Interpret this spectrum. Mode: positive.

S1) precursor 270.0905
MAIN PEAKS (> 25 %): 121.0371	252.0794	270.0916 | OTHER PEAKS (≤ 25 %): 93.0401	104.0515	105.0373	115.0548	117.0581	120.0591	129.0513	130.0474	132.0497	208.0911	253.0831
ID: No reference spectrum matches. Formula: undetermined. Mass differences fit H2O to 252.0794. Low-mass fragments fit 115.0548 C9H7+. Retention time: 435 s.

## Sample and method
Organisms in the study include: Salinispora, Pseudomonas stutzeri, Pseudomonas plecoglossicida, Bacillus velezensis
Mass spectrometer: micrOTOF-Q II
Preparation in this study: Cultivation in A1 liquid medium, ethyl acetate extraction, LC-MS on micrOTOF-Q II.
Extract: ethyl acetate
Material: culture extract
Medium: A1 liquid medium
Data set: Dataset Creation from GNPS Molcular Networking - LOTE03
